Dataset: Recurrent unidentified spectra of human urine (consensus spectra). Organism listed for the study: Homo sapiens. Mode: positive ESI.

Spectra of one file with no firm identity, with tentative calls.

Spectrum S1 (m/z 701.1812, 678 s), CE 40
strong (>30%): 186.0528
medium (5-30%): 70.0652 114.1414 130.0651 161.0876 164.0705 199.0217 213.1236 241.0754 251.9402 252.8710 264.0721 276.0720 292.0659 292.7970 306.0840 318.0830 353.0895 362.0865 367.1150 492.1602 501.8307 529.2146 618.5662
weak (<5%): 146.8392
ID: Tentative composition C30H34N2NaO16+. A better scan would help confirm this.
Annotated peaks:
- 70.0652 C4H8N+
- 130.0651 C9H8N+
- 164.0705 C9H10NO2+
- 186.0528 C9H9NNaO2+
- 199.0217 C6H8NaO6+
- 213.1236 C10H17N2O3+
- 264.0721 C9H14NO8+
- 276.0720 C10H14NO8+
- 292.0659 C10H14NO9+
- 318.0830 C12H16NO9+
- 353.0895 C20H14N2NaO3+

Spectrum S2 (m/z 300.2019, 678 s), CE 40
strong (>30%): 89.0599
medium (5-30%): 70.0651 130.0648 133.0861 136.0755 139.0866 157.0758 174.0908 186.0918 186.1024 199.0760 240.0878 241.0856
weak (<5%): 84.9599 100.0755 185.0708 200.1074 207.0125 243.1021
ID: Likely Hexaethylene glycol, OCCOCCOCCOCCOCCOCCO (C12H26O7, [M+NH4]+). Class: Organooxygen compounds. A better scan would help confirm this.
Possible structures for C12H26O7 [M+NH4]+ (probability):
- Hexaethylene glycol, OCCOCCOCCOCCOCCOCCO 83%
- not listed 17%
Annotated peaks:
- 89.0599 C4H9O2+ from *CCOCCO
- 133.0861 C6H13O3+ from *CCOCCOCCO

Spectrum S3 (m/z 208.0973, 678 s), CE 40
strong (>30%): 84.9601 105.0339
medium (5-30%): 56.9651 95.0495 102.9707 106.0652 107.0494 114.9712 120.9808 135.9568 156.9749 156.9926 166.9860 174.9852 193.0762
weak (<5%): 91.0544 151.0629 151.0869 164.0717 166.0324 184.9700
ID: Tentative composition C11H14NO3+.
Annotated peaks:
- 91.0544 C7H7+
- 95.0495 C6H7O+
- 105.0339 C7H5O+
- 106.0652 C7H8N+
- 107.0494 C7H7O+
- 164.0717 C9H10NO2+ (C2H4O lost)

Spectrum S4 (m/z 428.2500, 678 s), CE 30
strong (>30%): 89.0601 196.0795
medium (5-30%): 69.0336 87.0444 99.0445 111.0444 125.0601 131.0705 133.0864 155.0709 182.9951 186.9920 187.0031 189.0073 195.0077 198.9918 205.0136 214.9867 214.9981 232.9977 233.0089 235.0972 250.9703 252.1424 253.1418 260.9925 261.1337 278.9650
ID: Tentative composition C18H38NO10+. Another ion of the same compound would help confirm this.

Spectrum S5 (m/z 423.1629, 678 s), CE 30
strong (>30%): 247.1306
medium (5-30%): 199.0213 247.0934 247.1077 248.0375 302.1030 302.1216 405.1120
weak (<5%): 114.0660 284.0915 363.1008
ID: Tentative composition C19H28NaO9+.
Annotated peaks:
- 199.0213 C6H8NaO6+
- 247.1306 C13H20NaO3+

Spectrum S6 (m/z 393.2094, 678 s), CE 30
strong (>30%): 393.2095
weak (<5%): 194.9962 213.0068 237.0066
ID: The ion is C16H34NaO9+. Another ion of the same compound would help confirm this.

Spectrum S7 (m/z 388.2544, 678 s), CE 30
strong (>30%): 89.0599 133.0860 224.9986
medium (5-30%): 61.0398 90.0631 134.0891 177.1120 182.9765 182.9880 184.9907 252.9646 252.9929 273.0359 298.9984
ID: Likely Octaethylene glycol, OCCOCCOCCOCCOCCOCCOCCOCCO (C16H34O9, [M+NH4]+).
Possible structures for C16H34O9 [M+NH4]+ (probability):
- Octaethylene glycol, OCCOCCOCCOCCOCCOCCOCCOCCO 85%
- not listed 15%
Annotated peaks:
- 89.0599 C4H9O2+ from *CCOCCO
- 133.0860 C6H13O3+ from *CCOCCOCCO
- 177.1120 C8H17O4+ from *CCOCCOCCOCCO

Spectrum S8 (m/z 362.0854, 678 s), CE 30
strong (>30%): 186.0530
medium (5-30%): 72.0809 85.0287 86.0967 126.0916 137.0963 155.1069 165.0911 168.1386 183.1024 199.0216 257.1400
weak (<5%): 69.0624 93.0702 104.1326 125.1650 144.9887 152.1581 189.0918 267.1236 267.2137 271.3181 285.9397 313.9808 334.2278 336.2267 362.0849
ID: Likely formula C15H17NO8 ([M+Na]+, ion C15H17NNaO8+). Class: Organooxygen compounds. A better scan would help confirm this.
Annotated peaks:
- 72.0809 C4H10N+
- 85.0287 C4H5O2+
- 86.0967 C5H12N+
- 93.0702 C7H9+
- 126.0916 C7H12NO+
- 137.0963 C9H13O+
- 155.1069 C9H15O2+
- 165.0911 C10H13O2+
- 183.1024 C10H15O3+
- 186.0530 C9H9NNaO2+
- 189.0918 C12H13O2+
- 199.0216 C6H8NaO6+
- 362.0849 C15H17NNaO8+ (precursor)

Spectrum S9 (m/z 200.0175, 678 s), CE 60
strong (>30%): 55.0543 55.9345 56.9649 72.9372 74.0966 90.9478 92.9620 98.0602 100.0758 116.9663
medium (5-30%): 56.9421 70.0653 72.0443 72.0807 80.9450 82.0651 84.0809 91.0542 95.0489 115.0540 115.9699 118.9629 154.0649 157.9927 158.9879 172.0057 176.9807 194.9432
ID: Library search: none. No confident formula. By mass alone: 72.0443 C3H6NO+.

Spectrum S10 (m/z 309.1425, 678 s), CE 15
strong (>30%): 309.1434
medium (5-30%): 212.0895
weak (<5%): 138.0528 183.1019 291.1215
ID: Likely formula C13H22N2O5 ([M+Na]+, ion C13H22N2NaO5+). Class: Carboxylic acids and derivatives.
Possible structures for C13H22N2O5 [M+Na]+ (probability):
- COC(=O)NC(CC(C)C)C(=O)N1CCCC1C(=O)O (in silico) 7%
- CCCCOC(=O)NC(C)C(=O)N1CCCC1C(=O)O 3%
- not listed 90%
Annotated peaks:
- 138.0528 C5H9NNaO2+
- 183.1019 C10H15O3+
- 212.0895 C8H15NNaO4+ (C5H7NO lost)
- 309.1434 C13H22N2NaO5+ (precursor)

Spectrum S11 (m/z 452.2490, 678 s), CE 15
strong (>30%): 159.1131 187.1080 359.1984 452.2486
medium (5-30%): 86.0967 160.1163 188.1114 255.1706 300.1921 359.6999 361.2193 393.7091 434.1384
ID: The ion is C20H38NO10+. Another ion of the same compound would help confirm this. Some main peaks are unassigned, so the spectrum may be mixed.

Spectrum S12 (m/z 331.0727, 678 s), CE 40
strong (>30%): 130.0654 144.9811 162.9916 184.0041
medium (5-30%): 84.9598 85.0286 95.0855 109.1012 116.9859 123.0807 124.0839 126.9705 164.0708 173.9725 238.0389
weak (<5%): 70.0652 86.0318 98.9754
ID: Tentative composition C14H16N2NaO4S+.
Annotated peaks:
- 70.0652 C4H8N+
- 85.0286 C4H5O2+
- 95.0855 C7H11+
- 98.9754 H3O4S+
- 109.1012 C8H13+
- 123.0807 C8H11O+
- 130.0654 C9H8N+
- 164.0708 C9H10NO2+
- 173.9725 C4H2N2O4S+•
- 184.0041 C5H7NNaO3S+

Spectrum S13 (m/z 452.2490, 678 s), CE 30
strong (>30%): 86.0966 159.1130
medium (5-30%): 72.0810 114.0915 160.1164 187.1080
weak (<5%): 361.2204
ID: The ion is C20H38NO10+. Another ion of the same compound would help confirm this. Some main peaks are unassigned, so the spectrum may be mixed.

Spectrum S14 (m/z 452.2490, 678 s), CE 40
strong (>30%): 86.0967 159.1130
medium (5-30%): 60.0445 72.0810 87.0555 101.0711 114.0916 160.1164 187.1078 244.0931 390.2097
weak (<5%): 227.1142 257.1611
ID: The ion is C20H38NO10+. Another ion of the same compound would help confirm this. Some main peaks are unassigned, so the spectrum may be mixed.

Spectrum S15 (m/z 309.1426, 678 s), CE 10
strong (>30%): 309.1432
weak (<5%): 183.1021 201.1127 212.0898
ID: Likely formula C13H22N2O5 ([M+Na]+, ion C13H22N2NaO5+). Class: Carboxylic acids and derivatives.
Annotated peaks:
- 183.1021 C10H15O3+
- 201.1127 C10H17O4+
- 212.0898 C8H15NNaO4+ (C5H7NO lost)
- 309.1432 C13H22N2NaO5+ (precursor)

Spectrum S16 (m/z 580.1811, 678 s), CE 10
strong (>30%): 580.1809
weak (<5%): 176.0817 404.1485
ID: Tentative composition C25H31ClN5O9+. A better scan would help confirm this.
Annotated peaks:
- 176.0817 C9H10N3O+
- 404.1485 C19H23ClN5O3+
- 580.1809 C25H31ClN5O9+ (precursor)

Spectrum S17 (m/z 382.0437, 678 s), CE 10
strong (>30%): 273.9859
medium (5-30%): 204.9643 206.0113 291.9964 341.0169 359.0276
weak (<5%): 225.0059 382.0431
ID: Likely metal adduct ion.

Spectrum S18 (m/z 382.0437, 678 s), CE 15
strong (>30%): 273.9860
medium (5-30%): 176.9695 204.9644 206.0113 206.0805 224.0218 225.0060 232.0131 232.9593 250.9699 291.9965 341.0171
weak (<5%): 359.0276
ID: Likely metal adduct ion.

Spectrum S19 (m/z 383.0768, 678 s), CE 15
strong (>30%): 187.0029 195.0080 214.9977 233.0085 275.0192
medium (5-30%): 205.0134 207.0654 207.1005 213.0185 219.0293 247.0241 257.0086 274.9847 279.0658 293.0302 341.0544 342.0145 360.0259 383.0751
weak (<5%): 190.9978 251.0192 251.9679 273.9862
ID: Tentative composition C20H15O8+. A better scan would help confirm this.
Annotated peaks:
- 219.0293 C11H7O5+
- 247.0241 C12H7O6+
- 251.0192 C11H7O7+
- 275.0192 C13H7O7+
- 279.0658 C17H11O4+
- 293.0302 C13H9O8+ (C7H6 lost)
- 383.0751 C20H15O8+ (precursor)
